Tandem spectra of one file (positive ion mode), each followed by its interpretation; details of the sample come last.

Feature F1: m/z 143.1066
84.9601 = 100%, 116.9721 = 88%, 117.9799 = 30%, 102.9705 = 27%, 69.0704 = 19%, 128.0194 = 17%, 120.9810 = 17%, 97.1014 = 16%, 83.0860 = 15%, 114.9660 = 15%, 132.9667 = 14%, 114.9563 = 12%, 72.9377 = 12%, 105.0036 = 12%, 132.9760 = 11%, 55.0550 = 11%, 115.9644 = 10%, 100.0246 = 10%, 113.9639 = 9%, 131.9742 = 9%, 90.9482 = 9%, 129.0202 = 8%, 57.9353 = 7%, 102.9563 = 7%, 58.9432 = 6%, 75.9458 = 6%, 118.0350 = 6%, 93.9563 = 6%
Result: Likely formula C8H14O2 ([M+H]+, ion C8H15O2+). Some main peaks are unassigned, so the spectrum may be mixed. Elutes at 16.5 min.

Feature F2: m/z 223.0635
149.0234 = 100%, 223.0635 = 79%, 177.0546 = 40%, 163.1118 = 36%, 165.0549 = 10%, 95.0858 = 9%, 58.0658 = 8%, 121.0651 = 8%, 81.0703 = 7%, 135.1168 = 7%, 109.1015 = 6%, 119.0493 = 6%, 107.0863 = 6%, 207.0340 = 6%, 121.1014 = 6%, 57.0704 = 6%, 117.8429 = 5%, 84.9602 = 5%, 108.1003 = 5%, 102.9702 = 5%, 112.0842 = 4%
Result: Probably not a sample metabolite as such: calcium adduct ion, CaC10H15O3+. A better scan would help confirm this. (p = 0.78). Elutes at 17.9 min.

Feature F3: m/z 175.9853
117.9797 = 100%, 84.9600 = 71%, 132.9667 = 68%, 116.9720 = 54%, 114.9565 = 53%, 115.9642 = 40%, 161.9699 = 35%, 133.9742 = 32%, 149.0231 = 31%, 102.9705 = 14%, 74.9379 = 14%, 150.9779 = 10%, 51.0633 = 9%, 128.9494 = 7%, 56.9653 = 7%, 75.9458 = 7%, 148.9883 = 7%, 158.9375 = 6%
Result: Likely inorganic or metal-containing ion. (p = 0.80). Elutes at 14.5 min.

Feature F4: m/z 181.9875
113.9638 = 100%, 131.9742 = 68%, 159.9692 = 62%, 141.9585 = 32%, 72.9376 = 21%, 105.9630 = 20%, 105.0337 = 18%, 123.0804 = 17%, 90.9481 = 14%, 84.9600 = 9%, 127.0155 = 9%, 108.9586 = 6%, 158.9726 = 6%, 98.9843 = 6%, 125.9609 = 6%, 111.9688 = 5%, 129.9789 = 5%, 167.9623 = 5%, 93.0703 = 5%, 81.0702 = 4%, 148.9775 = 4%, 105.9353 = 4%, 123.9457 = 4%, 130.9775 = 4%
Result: Likely inorganic or metal-containing ion. (p = 0.80). Elutes at 20.0 min.

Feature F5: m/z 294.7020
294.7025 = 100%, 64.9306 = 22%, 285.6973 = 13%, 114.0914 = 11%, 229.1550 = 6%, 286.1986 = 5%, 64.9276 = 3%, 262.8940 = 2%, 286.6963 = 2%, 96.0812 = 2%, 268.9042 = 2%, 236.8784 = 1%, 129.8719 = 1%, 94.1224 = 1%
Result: Likely inorganic or metal-containing ion. (p = 0.65). Elutes at 13.4 min.

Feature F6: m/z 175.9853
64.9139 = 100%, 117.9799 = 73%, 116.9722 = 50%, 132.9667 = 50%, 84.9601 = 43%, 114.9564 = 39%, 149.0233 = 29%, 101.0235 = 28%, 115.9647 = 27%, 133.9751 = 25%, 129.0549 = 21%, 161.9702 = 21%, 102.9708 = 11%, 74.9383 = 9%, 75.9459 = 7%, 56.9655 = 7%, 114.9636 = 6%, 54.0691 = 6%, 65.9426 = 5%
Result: Likely inorganic or metal-containing ion. (p = 0.80). Elutes at 13.9 min.

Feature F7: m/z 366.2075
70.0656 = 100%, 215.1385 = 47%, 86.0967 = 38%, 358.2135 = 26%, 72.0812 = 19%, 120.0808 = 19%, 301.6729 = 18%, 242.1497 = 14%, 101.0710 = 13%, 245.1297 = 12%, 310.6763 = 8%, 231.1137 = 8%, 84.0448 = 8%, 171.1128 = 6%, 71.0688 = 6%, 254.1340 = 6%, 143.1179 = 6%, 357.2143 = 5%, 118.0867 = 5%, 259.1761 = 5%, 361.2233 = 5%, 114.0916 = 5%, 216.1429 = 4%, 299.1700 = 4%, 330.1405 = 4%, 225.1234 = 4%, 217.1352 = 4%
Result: Low-mass fragments fit 171.1128 C8H15N2O2+, 143.1179 C7H15N2O+, 120.0808 C8H10N+, 118.0867 C5H12NO2+, 101.0710 C4H9N2O+, 86.0967 C5H12N+, 84.0448 C4H6NO+, 72.0812 C4H10N+, 70.0656 C4H8N+. Possible markers: 120.0808 (phenylalanine immonium), 86.0967 (leucine or isoleucine immonium), 70.0656 (proline immonium). Elutes at 14.2 min.

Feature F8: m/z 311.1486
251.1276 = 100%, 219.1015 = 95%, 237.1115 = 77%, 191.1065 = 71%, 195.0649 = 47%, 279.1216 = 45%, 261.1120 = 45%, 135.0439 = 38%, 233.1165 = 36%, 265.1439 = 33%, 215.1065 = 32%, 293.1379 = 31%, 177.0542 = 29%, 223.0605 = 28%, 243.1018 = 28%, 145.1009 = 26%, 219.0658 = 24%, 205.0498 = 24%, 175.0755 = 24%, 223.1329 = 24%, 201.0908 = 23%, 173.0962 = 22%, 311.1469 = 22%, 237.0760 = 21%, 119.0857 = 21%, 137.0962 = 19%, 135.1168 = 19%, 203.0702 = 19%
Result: Precursor loses H2O to 293.1379, CH2O2 to 265.1439, C2H4O2 to 251.1276, C6H8O6 to 135.1168. Low-mass fragments fit 145.1009 C11H13+, 137.0962 C9H13O+, 135.1168 C10H15+, 119.0857 C9H11+. Elutes at 14.0 min.

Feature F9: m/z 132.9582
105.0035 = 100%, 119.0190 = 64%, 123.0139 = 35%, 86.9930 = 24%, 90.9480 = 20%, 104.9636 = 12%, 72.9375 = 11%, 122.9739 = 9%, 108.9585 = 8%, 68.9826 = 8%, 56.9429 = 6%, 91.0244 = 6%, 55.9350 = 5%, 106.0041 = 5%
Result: Precursor loses CO to 104.9636, C2H2O to 90.9480, C2H4O2 to 72.9375. Elutes at 17.3 min.

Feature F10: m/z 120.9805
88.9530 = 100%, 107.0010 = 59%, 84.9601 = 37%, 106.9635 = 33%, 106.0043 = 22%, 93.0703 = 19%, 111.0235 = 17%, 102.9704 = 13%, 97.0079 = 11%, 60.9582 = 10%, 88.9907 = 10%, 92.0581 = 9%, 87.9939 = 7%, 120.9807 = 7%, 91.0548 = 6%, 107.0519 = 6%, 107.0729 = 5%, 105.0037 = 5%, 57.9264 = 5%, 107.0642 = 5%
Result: Precursor loses H2O to 102.9704, 2 H2O to 84.9601. Elutes at 20.0 min.

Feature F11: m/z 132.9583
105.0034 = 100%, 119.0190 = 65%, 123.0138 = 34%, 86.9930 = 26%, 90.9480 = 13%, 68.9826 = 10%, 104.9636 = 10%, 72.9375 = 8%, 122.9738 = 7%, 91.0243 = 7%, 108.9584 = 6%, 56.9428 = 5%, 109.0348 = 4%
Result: Precursor loses CO to 104.9636, C2H2O to 90.9480. Elutes at 20.0 min.

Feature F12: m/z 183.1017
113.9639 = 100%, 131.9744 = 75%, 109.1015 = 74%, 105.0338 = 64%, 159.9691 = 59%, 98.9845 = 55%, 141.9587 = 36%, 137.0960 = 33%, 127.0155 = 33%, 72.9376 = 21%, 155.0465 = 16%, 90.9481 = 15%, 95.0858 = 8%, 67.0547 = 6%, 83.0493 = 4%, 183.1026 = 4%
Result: Tentative composition C10H15O3+. The call may need more than this one scan. Some main peaks are unassigned, so the spectrum may be mixed. Elutes at 14.7 min.

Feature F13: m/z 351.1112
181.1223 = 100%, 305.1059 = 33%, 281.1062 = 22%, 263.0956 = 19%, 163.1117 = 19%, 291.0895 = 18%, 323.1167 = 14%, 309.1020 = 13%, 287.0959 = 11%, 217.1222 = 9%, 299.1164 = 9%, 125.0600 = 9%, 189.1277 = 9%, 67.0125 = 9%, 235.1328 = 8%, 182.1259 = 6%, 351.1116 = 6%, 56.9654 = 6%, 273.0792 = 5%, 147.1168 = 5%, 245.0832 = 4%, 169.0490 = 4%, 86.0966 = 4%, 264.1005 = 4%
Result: Tentative formulas, best first: C14H23O8S+ 0.36; C17H20ClN2O4+ 0.30. Precursor loses CO to 323.1167, C2H2O to 309.1020, CH2O2 to 305.1059, C2H4O2 to 291.0895. Low-mass fragments fit 163.1117 C11H15O+, 125.0600 C7H9O2+. Elutes at 15.9 min.

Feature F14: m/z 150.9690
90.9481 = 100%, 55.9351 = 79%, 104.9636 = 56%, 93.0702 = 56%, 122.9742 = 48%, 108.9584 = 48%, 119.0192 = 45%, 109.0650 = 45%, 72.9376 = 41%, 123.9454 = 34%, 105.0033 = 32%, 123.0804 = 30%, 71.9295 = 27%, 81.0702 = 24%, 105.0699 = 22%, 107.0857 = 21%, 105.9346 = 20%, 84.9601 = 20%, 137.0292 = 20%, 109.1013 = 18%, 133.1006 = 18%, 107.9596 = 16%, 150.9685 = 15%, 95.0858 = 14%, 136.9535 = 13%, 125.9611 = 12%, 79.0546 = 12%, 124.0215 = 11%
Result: Likely inorganic or metal-containing ion. (p = 0.80). Elutes at 13.7 min.

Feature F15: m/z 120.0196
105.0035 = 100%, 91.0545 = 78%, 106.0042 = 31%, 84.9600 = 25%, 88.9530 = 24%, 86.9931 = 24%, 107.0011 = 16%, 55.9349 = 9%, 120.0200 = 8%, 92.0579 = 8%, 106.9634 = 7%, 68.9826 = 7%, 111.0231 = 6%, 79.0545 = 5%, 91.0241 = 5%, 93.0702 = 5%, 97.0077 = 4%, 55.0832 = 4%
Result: No confident match or formula. Elutes at 17.1 min.

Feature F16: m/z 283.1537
223.1327 = 100% [C13H19O3+ (C2H4O2 lost)], 125.0961 = 99% [C8H13O+ (C7H10O4 lost)], 205.1222 = 35% [C13H17O2+ (C2H6O3 lost)], 181.1221 = 34% [C11H17O2+ (C4H6O3 lost)], 107.0857 = 23% [C8H11+ (C7H12O5 lost)], 149.0597 = 22% [C9H9O2+ (C6H14O3 lost)], 85.0287 = 21% [C4H5O2+ (C11H18O3 lost)], 141.0546 = 19% [C7H9O3+ (C8H14O2 lost)], 187.1116 = 13% [C13H15O+ (C2H8O4 lost)], 224.1365 = 10%, 139.0753 = 9% [C8H11O2+ (C7H12O3 lost)], 83.0860 = 9% [C6H11+], 139.1117 = 9% [C9H15O+ (C6H8O4 lost)], 145.1012 = 8% [C11H13+ (C4H10O5 lost)], 165.0912 = 6% [C10H13O2+ (C5H10O3 lost)], 126.0994 = 5%, 223.1549 = 4%
Result: Likely formula C15H22O5 ([M+H]+, ion C15H23O5+). (p = 0.88). Elutes at 16.2 min.

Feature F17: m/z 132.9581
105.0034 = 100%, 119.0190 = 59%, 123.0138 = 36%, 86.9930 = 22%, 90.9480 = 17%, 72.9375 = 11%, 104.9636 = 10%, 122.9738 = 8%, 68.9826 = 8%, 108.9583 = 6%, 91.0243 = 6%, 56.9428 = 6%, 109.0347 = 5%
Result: Precursor loses CO to 104.9636, C2H2O to 90.9480, C2H4O2 to 72.9375. Elutes at 18.3 min.

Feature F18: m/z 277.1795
277.1796 = 100% [C17H25O3+ (precursor)], 235.1691 = 42% [C15H23O2+ (C2H2O lost)], 236.1725 = 5%, 57.0705 = 4% [C4H9+], 137.0597 = 3% [C8H9O2+ (C9H16O lost)], 221.1173 = 2% [C13H17O3+ (C4H8 lost)]
Result: Likely formula C17H24O3 ([M+H]+, ion C17H25O3+). (p = 0.86). Elutes at 18.7 min.
Possible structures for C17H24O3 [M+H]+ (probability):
- (2,6-ditert-butyl-4-formylphenyl) acetate, CC(=O)Oc1c(C(C)(C)C)cc(C=O)cc1C(C)(C)C 0.05
- (3,6-ditert-butyl-2-formylphenyl) acetate, CC(=O)Oc1c(C(C)(C)C)ccc(C(C)(C)C)c1C=O 0.04
- C=C1C(C2C(CCC(C)=O)C2(C)C)=CCC1OC(C)=O 0.04
- none of these 0.87

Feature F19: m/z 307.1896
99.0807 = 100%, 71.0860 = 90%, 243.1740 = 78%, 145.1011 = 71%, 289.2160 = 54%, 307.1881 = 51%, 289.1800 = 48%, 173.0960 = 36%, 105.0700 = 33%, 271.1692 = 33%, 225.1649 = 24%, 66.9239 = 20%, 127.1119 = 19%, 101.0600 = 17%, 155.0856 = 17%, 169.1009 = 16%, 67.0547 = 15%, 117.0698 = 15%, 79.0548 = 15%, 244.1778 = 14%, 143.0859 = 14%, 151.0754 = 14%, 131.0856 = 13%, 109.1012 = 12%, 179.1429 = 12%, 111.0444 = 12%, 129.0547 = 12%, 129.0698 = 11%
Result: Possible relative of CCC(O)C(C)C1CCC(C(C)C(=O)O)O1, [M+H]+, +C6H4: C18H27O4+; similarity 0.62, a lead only. Tentative formulas, best first: C18H27O4+ 0.90. If C18H27O4+: fragment formulas: 289.1800 C18H25O3+, 271.1692 C18H23O2+, 243.1740 C17H23O+, 225.1649 C17H21+, 179.1429 C12H19O+, 173.0960 C12H13O+, 155.0856 C12H11+, 151.0754 C9H11O2+, 145.1011 C11H13+, 143.0859 C11H11+, 131.0856 C10H11+, 129.0698 C10H9+, 129.0547 C6H9O3+, 127.1119 C8H15O+, 117.0698 C9H9+, 111.0444 C6H7O2+, 109.1012 C8H13+, 105.0700 C8H9+, 101.0600 C5H9O2+, 99.0807 C6H11O+, 79.0548 C6H7+, 71.0860 C5H11+, 67.0547 C5H7+. Precursor loses H2O to 289.1800, 2 H2O to 271.1692, CH2O2 + H2O to 243.1740. Elutes at 18.8 min.

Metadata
Sample origin: Pavona decussata
Instrument: ThermoTM Q-ExactiveTM mass spectrometer
Preparation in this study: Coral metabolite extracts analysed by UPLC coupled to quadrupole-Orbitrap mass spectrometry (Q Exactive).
Material: coral
Project: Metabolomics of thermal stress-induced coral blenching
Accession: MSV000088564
